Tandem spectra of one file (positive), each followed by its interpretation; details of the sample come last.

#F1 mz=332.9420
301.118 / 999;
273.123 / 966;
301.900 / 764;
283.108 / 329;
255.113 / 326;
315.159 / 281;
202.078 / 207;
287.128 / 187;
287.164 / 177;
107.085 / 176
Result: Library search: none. No formula scored well. Neutral losses: CH5N to 301.900. By mass alone: 107.085 C8H11+. Elutes at 340 s.

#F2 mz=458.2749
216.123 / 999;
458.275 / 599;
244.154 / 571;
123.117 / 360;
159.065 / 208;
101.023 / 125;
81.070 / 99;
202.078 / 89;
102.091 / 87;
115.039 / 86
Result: Tentatively CCCOC(=O)CCC(=O)OC1CC(C)(C)N(CCOC(=O)CCC(=O)OC)C(C)(C)C1 (C23H39NO8, [M+H]+). Confidence 0.64. Elutes at 344 s.
Annotated peaks: 458.275 precursor; 244.154 C12H22NO4+; 216.123 C10H18NO4+; 159.065 C7H11O4+; 115.039 C5H7O3+; 102.091 C5H12NO+; 101.023 C4H5O3+; 81.070 C6H9+
Possible structures for C23H39NO8 [M+H]+ (probability): CCCOC(=O)CCC(=O)OC1CC(C)(C)N(CCOC(=O)CCC(=O)OC)C(C)(C)C1, p=0.64; something else, p=0.36

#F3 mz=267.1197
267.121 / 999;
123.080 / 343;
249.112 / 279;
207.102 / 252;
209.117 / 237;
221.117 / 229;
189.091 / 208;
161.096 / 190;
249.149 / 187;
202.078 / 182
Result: C12H20NaO5+; most likely C12H20O5 as [M+Na]+. No structure assigned. A better scan would help confirm this. Confidence 0.71. Elutes at 333 s.
Annotated peaks: 267.121 precursor; 209.117 C12H17O3+ (loss of H3NaO2); 207.102 C12H15O3+ (loss of H5NaO2); 189.091 C12H13O2+ (loss of H7NaO3); 161.096 C11H13O+

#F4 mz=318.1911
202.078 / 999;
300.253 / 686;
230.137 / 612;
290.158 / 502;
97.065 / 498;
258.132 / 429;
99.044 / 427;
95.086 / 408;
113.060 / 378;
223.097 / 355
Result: Ion formula C15H28NO6+; adduct and structure open. A better scan would help confirm this. Elutes at 336 s.

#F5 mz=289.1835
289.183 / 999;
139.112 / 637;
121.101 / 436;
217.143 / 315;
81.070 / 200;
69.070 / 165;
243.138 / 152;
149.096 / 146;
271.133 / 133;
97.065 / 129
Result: Ion formula probably C14H26NO5+. The selected precursor is its M+1 isotope peak. Confidence 0.60. Elutes at 339 s.

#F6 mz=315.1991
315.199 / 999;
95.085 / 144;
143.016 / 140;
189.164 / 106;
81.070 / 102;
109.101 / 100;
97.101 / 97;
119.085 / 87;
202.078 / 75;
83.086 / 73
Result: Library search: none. Tentative formulas, best first: C17H31O3S+ 0.36. By mass alone: 109.101 C8H13+, 97.101 C7H13+, 95.085 C7H11+, 83.086 C6H11+, 81.070 C6H9+. Elutes at 334 s.

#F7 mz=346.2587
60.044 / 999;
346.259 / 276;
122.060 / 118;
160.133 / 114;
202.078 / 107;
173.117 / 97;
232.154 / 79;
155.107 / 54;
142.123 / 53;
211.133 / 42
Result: Ion formula probably C18H36NO5+. This ion alone may not settle the call. Confidence 0.63. Elutes at 335 s.
Annotated peaks: 346.259 precursor; 232.154 C11H22NO4+; 173.117 C9H17O3+; 160.133 C8H18NO2+; 155.107 C9H15O2+

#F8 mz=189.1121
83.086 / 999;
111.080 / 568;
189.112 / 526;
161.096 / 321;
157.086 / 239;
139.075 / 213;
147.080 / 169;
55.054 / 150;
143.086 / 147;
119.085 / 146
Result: [M+H]+ of C9H16O4; a weak lead is Azelaic acid, O=C(O)CCCCCCCC(=O)O or something close to it. Confidence 0.54. Elutes at 342 s.
Annotated peaks: 189.112 precursor; 157.086 C8H13O3+ (loss of CH4O); 139.075 C8H11O2+ (loss of CH6O2); 111.080 C7H11O+ (loss of C2H6O3); 83.086 C6H11+; 55.054 C4H7+
Possible structures for C9H16O4 [M+H]+ (probability): Suberic acid monomethyl ester, COC(=O)CCCCCCC(=O)O, p=0.08; Azelaic acid, O=C(O)CCCCCCCC(=O)O, p=0.04; something else, p=0.88

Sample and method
Source given for the study: environmental samples
Method: laboratory 19
Material: algae extract 45% in marine DOM
Extract: PPL solid-phase extraction
Dataset: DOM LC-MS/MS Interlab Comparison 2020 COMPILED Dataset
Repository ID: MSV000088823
